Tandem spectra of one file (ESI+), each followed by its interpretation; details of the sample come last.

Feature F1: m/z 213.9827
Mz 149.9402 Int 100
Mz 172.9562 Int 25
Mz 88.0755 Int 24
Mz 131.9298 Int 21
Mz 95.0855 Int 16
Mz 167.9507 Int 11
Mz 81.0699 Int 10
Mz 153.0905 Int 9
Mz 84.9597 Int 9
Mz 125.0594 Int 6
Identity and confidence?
Unassigned. RT = 3.6 min

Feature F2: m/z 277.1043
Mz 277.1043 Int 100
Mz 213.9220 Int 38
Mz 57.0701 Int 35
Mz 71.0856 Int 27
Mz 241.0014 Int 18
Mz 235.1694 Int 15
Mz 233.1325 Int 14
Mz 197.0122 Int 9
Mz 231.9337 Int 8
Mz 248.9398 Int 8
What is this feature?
Best ion formula, uncertain: C10H22KO6+. This ion alone may not settle the call. RT = 3.6 min

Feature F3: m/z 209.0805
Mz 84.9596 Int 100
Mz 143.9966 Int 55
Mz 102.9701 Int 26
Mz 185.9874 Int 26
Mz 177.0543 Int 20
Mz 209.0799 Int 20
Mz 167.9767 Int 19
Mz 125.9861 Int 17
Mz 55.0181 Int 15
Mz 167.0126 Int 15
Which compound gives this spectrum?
Ion formula C11H13O4+; adduct and structure open. A better scan would help confirm this. Much of the strong signal is not assigned to this ion. RT = 3.8 min

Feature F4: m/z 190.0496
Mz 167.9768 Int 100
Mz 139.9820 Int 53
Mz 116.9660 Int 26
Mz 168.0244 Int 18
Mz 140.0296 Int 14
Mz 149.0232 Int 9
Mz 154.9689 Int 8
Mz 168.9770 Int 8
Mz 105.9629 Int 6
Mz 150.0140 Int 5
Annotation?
Ion formula C10H8NO3+; adduct and structure open. This ion alone may not settle the call. Much of the strong signal is not assigned to this ion. RT = 3.7 min

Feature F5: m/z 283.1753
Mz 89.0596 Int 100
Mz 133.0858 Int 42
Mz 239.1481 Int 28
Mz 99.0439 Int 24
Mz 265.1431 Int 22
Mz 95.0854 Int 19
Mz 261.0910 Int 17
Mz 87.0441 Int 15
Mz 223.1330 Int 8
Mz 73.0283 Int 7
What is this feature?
[M+H]+ of C12H26O7; best candidate, uncertain: Hexaethylene glycol, OCCOCCOCCOCCOCCOCCO. Class: Organooxygen compounds. Estimated probability 0.57. RT = 3.7 min.
Annotated peaks: 239.1481 C10H23O6+ loss of C2H4O | 133.0858 C6H13O3+ | 99.0439 C5H7O2+ | 95.0854 C7H11+ | 89.0596 C4H9O2+ | 87.0441 C4H7O2+ | 73.0283 C3H5O2+
Possible structures for C12H26O7 [M+H]+ (probability): Hexaethylene glycol, OCCOCCOCCOCCOCCOCCO 57% | something else 43%

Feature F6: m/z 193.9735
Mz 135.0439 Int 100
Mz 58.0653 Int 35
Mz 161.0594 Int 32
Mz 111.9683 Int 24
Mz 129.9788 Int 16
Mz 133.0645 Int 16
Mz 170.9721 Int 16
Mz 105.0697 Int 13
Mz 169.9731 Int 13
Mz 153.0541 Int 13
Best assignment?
Unassigned. RT = 3.6 min

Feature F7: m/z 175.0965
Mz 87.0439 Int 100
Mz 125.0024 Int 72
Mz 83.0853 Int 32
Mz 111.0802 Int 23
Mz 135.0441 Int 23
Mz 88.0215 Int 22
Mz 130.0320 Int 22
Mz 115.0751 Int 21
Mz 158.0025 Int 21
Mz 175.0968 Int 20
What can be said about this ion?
Best ion formula, uncertain: C8H15O4+. Estimated probability 0.62. RT = 3.7 min.
Annotated peaks: 175.0968 precursor | 115.0751 C6H11O2+ loss of C2H4O2 | 111.0802 C7H11O+ loss of CH2O2 + H2O | 87.0439 C4H7O2+ loss of C4H8O2 | 83.0853 C6H11+ loss of C2H4O4

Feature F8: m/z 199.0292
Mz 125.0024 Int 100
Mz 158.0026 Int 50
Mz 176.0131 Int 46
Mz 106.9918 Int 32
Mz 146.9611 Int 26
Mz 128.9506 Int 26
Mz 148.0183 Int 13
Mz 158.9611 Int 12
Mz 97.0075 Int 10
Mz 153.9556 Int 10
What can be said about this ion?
Likely inorganic or metal-containing ion. A better scan would help confirm this. Estimated probability 0.78. RT = 3.8 min

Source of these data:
Mass spectrometer: Q Exactive
Study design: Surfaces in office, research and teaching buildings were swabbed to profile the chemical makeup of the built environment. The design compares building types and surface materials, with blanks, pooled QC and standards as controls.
Method: C18 positive ESI Q Exactive Plus
Run type: blank
Study: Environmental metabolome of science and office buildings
Tags: built environment
MassIVE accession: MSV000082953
